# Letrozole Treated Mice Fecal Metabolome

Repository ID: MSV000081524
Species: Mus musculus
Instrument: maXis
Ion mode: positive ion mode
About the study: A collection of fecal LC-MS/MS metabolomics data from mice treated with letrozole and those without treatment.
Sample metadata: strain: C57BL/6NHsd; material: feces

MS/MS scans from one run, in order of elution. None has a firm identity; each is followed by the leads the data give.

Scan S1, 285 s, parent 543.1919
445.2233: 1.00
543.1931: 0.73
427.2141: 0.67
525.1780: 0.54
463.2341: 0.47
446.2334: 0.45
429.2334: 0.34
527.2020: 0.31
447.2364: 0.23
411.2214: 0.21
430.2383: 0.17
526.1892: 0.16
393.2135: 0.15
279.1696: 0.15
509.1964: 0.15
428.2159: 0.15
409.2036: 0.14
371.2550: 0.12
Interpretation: Mass differences fit H2O to 525.1780, SO3 to 463.2341.

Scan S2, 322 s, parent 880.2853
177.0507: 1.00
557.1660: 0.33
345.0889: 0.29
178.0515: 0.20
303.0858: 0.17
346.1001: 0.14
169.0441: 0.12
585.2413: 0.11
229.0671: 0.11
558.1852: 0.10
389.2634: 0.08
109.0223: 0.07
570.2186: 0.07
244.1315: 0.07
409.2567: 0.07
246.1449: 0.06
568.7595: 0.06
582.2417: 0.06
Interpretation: Tentative composition C40H50NO21+.

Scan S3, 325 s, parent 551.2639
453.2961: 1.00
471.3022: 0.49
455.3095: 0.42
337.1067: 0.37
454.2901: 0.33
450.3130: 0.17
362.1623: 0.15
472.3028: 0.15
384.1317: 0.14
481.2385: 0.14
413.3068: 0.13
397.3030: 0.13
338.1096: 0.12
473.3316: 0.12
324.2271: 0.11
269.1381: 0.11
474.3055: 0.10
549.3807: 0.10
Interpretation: Tentative composition C27H44NaO8S+.

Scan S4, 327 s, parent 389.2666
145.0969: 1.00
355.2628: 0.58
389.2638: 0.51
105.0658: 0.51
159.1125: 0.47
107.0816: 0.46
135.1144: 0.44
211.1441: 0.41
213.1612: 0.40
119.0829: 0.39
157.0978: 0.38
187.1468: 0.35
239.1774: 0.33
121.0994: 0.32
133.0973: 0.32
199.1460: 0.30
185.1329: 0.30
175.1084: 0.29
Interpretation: Tentative composition C24H37O4+. Another ion of the same compound would help confirm this. Much of the strong signal is not assigned to this ion.

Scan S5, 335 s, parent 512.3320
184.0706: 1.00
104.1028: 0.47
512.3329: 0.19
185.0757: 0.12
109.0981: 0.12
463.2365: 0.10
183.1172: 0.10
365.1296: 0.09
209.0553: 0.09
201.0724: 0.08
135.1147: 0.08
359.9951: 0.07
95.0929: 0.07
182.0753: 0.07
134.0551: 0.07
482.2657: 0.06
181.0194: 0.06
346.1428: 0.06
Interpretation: C24H51NO8P+; most likely C24H50NO8P as [M+H]+. No structure assigned. Likely class: Glycerophospholipids.
Assigned peaks: 135.1147 C10H15+; 184.0706 C5H15NO4P+; 201.0724 C9H13O5+; 209.0553 C7H14O5P+; 512.3329 precursor

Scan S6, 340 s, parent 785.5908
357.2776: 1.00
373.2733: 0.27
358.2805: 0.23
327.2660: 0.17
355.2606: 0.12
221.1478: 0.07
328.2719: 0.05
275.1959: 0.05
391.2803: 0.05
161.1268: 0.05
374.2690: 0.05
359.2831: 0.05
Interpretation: Composition C48H81O8+; not identified further.

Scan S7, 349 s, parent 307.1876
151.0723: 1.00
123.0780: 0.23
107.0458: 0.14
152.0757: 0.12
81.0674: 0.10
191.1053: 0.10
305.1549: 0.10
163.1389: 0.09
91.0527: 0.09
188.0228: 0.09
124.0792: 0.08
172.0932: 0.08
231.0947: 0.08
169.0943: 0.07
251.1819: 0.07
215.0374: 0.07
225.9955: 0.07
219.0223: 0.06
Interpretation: Tentative composition C18H27O4+. This scan alone may not settle the call. Much of the strong signal is not assigned to this ion.

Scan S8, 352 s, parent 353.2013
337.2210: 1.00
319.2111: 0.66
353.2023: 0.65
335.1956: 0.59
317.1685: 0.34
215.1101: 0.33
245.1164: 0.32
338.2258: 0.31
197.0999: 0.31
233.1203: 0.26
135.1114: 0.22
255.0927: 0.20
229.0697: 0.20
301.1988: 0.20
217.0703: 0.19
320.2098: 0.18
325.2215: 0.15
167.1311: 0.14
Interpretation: Mass differences fit H2S to 319.2111.

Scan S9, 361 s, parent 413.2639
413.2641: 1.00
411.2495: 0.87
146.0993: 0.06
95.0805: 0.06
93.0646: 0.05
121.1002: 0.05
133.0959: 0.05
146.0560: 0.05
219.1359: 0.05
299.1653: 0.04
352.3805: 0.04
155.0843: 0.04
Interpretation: Tentative composition C24H38NaO4+. This scan alone may not settle the call.

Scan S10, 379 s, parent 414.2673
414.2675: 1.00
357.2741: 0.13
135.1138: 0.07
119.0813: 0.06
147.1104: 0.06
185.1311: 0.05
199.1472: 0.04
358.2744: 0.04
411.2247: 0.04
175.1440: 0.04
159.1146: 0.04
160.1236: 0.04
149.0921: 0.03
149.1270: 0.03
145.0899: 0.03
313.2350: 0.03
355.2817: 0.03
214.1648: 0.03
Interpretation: By mass alone: 159.1146 C12H15+, 147.1104 C6H15N2O2+.

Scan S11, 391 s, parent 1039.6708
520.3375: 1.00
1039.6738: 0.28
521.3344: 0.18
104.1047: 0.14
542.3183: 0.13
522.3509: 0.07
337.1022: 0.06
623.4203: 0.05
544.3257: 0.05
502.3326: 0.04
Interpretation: Tentative composition C52H101N2O14P2+. Another ion of the same compound would help confirm this. Much of the strong signal is not assigned to this ion.

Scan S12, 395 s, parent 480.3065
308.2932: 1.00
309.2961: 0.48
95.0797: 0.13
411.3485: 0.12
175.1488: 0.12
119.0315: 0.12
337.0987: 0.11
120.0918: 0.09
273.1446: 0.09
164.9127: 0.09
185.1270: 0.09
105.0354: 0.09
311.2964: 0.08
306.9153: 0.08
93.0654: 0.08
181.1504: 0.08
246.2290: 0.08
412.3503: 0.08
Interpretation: C23H47NO7P+; most likely C23H46NO7P as [M+H]+. No structure assigned. Likely class: Glycerophospholipids.
Assigned peaks: 119.0315 C4H7O4+; 273.1446 C10H26O6P+; 308.2932 C20H38NO+
Candidates, with the chance of each: GP-NAE 18:1, CCCCCCC=CCCCCCCCCCC(=O)NCCOP(=O)(O)OCC(O)CO as [M+H]+ (60%); CCCCCCCCC=CCCCCCCCC(=O)C(CN)OP(=O)(O)OCC(O)CO as [M+H]+ (3%); CCCCCC=CCC=CCCCCCCCC(=O)OCC(O)COP(=O)(O)OCC as [M+NH4]+ (3%); CCCCCCCCCCCCCCCC=CC(=O)C(CN)OP(=O)(O)OCC(O)CO as [M+H]+ (3%); something else (31%)

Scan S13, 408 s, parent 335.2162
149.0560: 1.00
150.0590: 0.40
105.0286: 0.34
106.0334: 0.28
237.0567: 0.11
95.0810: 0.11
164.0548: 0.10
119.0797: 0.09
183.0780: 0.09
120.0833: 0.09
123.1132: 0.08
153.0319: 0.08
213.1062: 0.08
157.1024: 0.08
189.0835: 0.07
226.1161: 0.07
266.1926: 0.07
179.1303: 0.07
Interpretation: By mass alone: 119.0797 C4H11N2O2+.

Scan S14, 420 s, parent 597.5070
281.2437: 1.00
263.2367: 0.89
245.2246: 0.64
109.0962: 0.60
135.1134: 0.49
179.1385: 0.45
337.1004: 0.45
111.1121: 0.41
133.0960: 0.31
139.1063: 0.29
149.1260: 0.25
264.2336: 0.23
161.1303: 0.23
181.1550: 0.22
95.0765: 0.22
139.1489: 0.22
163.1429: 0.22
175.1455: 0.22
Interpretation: By mass alone: 161.1303 C12H17+, 149.1260 C6H17N2O2+.

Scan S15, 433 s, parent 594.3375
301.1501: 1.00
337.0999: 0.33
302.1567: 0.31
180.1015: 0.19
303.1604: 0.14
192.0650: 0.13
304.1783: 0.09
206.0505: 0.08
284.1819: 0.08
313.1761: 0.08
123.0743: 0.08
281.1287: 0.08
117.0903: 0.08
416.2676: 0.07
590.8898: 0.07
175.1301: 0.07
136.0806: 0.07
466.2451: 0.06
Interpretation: Tentative composition C33H45N4O6+. What was isolated is the M+1 isotope of that ion.
